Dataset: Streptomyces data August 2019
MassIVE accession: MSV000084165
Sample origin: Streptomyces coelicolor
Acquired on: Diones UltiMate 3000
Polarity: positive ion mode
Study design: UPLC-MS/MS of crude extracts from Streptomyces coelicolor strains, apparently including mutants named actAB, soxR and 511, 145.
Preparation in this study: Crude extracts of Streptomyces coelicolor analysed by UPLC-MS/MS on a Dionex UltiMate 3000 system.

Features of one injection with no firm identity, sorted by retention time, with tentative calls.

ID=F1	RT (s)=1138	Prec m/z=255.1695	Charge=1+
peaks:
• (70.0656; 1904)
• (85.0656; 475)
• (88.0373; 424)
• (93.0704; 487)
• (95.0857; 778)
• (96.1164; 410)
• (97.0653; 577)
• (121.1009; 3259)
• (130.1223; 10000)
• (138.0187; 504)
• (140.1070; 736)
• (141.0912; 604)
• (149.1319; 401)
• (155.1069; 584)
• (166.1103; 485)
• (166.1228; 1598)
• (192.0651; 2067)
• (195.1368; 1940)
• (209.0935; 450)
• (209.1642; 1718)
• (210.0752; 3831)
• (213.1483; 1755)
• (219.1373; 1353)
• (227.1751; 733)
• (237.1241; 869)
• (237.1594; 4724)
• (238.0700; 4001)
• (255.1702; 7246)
Fragments: 237.1594 C13H21N2O2+, 195.1368 C12H19O2+, 130.1223 C7H16NO+, 121.1009 C9H13+. Likely formula C13H22N2O3 ([M+H]+, ion C13H23N2O3+). (p = 0.86)

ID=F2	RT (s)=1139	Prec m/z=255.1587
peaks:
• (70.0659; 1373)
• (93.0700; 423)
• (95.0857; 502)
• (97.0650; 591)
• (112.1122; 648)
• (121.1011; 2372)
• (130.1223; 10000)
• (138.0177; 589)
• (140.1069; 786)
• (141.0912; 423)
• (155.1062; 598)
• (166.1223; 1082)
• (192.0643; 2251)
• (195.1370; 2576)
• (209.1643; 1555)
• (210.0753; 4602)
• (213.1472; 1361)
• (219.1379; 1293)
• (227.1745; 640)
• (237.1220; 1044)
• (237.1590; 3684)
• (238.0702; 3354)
Precursor loses 2 H2O to 219.1379, C2H2O to 213.1472, C2H4O2 to 195.1370. By mass alone: 121.1011 C9H13+, 112.1122 C7H14N+, 70.0659 C4H8N+.

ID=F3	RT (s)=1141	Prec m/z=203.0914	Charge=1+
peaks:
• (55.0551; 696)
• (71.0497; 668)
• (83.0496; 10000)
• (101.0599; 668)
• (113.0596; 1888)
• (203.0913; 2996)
Likely formula C9H14O5 ([M+H]+, ion C9H15O5+). Class: Carboxylic acids and derivatives. (p = 0.74).
Candidates, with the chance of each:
- CC(=O)OCC12COC(C)(OC1)OC2 as [M+H]+ (0.14)
- [3-(acetyloxymethyl)oxetan-3-yl]methyl acetate, CC(=O)OCC1(COC(C)=O)COC1 as [M+H]+ (0.14)
- CC(=O)OCC(CO)(CO)COC(C)=O as [M+H-H2O]+ (0.10)
- not listed (0.62)

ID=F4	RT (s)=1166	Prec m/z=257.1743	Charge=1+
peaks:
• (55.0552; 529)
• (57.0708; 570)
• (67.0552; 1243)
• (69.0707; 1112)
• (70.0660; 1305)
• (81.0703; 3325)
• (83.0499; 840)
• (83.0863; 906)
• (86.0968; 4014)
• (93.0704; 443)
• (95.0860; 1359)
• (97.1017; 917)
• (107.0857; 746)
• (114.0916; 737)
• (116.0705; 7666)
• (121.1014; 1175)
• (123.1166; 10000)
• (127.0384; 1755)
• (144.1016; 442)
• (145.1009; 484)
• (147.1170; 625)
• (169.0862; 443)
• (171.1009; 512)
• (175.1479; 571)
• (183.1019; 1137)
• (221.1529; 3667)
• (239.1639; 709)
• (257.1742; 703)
Precursor loses 2 H2O to 221.1529. By mass alone: 123.1166 C9H15+, 86.0968 C5H12N+, 81.0703 C6H9+.

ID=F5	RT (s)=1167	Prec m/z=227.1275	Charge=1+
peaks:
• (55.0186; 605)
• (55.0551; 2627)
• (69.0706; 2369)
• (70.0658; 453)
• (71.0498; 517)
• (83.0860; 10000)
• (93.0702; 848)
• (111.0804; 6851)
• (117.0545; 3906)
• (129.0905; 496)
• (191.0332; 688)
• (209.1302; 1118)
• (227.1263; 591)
Fragments: 117.0545 C5H9O3+, 111.0804 C7H11O+, 93.0702 C7H9+, 83.0860 C6H11+, 69.0706 C5H9+, 55.0551 C4H7+. Likely formula C12H18O4 ([M+H]+, ion C12H19O4+). (p = 0.87)

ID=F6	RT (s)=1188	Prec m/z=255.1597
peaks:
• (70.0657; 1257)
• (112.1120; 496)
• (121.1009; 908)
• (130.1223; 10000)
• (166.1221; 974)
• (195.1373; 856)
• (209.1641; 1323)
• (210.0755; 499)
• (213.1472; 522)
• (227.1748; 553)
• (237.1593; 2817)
By mass alone: 121.1009 C9H13+, 70.0657 C4H8N+.

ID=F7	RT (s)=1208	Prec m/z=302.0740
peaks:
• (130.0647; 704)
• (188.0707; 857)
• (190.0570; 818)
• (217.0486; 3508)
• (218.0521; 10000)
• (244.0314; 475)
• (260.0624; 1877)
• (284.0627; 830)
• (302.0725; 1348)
Composition C16H13O6+; not identified further. What was isolated is the M+1 isotope of that ion.

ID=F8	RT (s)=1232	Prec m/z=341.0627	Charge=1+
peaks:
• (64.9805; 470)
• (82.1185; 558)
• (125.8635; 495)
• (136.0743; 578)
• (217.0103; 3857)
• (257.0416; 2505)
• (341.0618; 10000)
Ion formula probably C16H14NaO7+. This ion alone may not settle the call. (p = 0.69)

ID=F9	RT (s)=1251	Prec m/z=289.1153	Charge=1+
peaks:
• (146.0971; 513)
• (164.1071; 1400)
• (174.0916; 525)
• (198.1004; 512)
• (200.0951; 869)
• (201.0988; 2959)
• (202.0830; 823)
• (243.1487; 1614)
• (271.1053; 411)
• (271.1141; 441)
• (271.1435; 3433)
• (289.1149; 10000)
Fragment formulas: 201.0988 C10H14N2NaO+, 164.1071 C10H14NO+. Ion formula probably C13H18N2NaO4+. (p = 0.65)

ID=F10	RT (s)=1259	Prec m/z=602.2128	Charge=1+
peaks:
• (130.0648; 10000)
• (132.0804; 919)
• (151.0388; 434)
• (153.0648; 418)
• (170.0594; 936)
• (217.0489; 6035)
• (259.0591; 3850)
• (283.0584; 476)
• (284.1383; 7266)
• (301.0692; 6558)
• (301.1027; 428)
By mass alone: 132.0804 C9H10N+, 130.0648 C9H8N+.

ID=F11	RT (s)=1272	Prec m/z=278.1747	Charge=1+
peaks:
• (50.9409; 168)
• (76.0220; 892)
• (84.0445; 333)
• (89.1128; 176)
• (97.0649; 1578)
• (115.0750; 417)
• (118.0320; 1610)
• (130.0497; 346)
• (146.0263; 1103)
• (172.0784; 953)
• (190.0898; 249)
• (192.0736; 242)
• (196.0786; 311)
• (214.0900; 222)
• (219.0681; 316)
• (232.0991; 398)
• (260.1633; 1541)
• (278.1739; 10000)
Assigned ions: 260.1633 C16H22NO2+, 97.0649 C6H9O+. Likely formula C16H23NO3 ([M+H]+, ion C16H24NO3+).

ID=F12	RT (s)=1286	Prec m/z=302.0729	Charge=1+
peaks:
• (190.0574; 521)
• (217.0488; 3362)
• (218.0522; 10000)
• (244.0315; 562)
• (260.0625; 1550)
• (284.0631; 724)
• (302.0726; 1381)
Composition C16H13O6+; not identified further. What was isolated is the M+1 isotope of that ion.

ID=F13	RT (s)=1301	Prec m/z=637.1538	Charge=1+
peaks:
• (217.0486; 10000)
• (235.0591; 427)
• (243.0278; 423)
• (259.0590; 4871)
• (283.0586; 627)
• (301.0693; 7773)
Assigned ions: 301.0693 C16H13O6+, 217.0486 C12H9O4+. Ion formula probably C32H29O14+. (p = 0.67)

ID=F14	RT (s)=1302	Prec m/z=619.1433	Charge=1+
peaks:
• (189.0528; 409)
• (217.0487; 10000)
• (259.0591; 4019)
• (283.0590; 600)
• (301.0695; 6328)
Ranked ion formulas (unconfirmed): C32H27O13+ (100% of fragment height).

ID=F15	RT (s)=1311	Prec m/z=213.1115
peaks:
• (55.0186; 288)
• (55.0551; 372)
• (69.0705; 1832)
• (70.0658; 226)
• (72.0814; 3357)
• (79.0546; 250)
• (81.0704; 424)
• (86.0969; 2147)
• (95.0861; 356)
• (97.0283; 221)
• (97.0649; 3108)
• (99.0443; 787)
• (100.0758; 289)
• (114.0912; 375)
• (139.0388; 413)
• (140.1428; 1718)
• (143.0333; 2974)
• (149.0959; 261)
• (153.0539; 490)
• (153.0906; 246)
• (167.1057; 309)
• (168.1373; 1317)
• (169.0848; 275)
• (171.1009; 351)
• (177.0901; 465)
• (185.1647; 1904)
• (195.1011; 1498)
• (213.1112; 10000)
Precursor loses H2O to 195.1011, 2 H2O to 177.0901, C2H2O to 171.1009. By mass alone: 97.0649 C6H9O+, 72.0814 C4H10N+, 69.0705 C5H9+.
